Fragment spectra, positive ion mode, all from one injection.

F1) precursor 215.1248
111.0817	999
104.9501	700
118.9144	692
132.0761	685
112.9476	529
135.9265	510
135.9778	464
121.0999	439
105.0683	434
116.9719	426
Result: No confident match or formula. Retention 13.7 min.

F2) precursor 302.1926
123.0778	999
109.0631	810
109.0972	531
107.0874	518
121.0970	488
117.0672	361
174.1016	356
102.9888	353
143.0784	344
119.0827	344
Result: Fragments with one fitting formula: 121.0970 C4H13N2O2+. Retention 12.6 min.

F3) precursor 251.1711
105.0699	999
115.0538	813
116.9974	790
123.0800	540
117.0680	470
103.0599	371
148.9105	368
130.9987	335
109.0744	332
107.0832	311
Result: No annotation. Retention 14.2 min.

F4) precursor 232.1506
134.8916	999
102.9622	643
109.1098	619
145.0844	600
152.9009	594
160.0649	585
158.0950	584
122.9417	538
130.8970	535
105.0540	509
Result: Unknown. Retention 13.9 min.

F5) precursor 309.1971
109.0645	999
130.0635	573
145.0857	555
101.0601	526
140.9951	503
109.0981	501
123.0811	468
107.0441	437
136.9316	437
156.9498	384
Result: Fragments with one fitting formula: 109.0645 C7H9O+, 101.0601 C5H9O2+. Retention 13.1 min.

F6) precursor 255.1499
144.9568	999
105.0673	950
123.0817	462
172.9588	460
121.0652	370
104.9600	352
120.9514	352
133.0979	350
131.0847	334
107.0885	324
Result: Fragments with one fitting formula: 121.0652 C8H9O+. Retention 14.3 min.

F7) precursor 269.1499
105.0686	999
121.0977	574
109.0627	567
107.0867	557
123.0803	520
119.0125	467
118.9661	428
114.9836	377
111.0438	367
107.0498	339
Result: Fragments with one fitting formula: 121.0977 C4H13N2O2+, 111.0438 C6H7O2+. Retention 13.3 min.

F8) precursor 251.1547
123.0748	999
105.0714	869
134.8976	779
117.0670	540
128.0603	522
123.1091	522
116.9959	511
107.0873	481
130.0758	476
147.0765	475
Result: No confident match or formula. Retention 14.3 min.

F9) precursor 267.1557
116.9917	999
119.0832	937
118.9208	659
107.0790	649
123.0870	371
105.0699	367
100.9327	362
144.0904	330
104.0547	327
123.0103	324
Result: Not annotated. Retention 13.0 min.

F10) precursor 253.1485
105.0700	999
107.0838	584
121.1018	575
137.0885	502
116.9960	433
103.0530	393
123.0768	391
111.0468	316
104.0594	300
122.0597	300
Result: Fragments with one fitting formula: 105.0700 C8H9+. Retention 13.9 min.

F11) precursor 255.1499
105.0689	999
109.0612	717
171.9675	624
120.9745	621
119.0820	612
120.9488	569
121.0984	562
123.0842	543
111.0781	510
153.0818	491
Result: Fragments with one fitting formula: 119.0820 C4H11N2O2+. Retention 12.8 min.

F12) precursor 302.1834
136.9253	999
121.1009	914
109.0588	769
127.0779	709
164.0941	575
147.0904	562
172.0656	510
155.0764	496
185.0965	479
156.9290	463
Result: Fragments with one fitting formula: 121.1009 C9H13+. Retention 14.6 min.

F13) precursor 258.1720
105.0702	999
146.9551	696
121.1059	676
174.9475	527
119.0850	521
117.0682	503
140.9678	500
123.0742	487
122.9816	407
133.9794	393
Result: No confident match or formula. Retention 13.8 min.

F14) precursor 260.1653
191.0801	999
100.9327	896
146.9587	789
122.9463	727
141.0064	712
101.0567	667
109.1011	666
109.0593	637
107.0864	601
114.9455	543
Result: Fragments with one fitting formula: 109.1011 C8H13+. Retention 14.0 min.

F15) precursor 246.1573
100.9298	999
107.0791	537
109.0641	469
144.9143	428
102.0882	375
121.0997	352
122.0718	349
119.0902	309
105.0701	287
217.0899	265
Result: Fragments with one fitting formula: 122.0718 C6H8N3+, 105.0701 C8H9+. Retention 13.4 min.

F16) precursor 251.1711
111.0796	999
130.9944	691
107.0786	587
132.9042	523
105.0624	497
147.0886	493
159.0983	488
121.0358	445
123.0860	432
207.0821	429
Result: Not annotated. Retention 13.4 min.

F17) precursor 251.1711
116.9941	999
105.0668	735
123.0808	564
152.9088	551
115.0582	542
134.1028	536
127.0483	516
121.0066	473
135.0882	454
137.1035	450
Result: No annotation. Retention 14.7 min.

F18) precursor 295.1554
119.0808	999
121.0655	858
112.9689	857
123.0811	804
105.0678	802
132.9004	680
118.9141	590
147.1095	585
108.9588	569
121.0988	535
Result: Tentative composition C16H23O5+. A better scan would help confirm this. Much of the strong signal is not assigned to this ion. Retention 14.4 min.

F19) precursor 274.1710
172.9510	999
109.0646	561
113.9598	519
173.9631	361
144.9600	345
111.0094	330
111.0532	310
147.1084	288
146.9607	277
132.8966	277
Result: Unknown. Retention 12.9 min.

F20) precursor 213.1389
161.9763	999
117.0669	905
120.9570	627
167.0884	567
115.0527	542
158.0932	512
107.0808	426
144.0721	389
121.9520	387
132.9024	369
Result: No annotation. Retention 13.9 min.

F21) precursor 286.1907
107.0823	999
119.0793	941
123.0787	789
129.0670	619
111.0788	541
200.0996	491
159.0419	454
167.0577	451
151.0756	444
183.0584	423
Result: Not annotated. Retention 12.8 min.

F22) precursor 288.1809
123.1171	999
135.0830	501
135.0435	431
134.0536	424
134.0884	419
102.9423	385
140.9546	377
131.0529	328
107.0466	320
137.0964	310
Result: Tentative composition C14H26NO5+. Much of the strong signal is not assigned to this ion. Retention 14.2 min.

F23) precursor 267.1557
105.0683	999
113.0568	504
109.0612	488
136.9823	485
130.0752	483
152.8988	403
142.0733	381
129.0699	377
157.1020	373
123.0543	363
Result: Unknown. Retention 12.6 min.

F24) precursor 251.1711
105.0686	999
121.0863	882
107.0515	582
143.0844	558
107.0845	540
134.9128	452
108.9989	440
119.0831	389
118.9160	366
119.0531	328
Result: Not annotated. Retention 12.7 min.

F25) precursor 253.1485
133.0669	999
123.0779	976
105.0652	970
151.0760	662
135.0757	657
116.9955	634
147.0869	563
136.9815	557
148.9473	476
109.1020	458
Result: No confident match or formula. Retention 12.9 min.

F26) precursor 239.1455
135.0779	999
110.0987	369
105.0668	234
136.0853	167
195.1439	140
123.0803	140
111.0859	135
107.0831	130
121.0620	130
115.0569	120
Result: Not annotated. Retention 12.8 min.

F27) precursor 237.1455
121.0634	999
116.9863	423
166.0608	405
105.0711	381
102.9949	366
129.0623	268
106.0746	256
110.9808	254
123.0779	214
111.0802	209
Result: Fragments with one fitting formula: 166.0608 C7H8N3O2+, 111.0802 C7H11O+. Retention 12.5 min.

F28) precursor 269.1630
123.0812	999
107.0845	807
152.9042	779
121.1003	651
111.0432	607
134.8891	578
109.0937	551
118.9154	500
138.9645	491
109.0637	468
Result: Not annotated. Retention 14.1 min.

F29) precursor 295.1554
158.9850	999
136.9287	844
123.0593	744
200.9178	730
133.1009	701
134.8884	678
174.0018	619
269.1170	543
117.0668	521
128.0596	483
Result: Fragments with one fitting formula: 133.1009 C10H13+. Retention 13.0 min.

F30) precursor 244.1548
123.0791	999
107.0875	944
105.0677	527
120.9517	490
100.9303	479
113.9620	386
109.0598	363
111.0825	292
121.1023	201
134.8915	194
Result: Tentative composition C12H22NO4+. A better scan would help confirm this. Much of the strong signal is not assigned to this ion. Retention 14.3 min.

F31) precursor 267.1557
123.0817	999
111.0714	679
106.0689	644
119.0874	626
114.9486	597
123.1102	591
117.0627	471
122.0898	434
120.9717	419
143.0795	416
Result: No annotation. Retention 14.3 min.

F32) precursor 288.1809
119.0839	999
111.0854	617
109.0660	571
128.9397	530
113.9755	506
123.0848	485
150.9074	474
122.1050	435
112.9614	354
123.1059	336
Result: Unassigned. Retention 12.5 min.

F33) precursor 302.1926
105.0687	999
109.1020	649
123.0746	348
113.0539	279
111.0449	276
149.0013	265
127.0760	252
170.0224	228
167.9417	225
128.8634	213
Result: No confident match or formula. Retention 14.1 min.

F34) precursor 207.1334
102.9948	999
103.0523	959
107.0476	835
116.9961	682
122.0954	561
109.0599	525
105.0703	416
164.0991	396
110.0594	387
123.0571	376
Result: Not annotated. Retention 13.3 min.

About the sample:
Listed for the study as a whole: rat, mouse
Acquired on: 6530 QTOF/MS
Preparation in this study: Plasma samples from orally dosed animals analysed by LC-MS/MS on an Agilent 6530 QTOF.
This injection: material: plasma; time: 4 h
Data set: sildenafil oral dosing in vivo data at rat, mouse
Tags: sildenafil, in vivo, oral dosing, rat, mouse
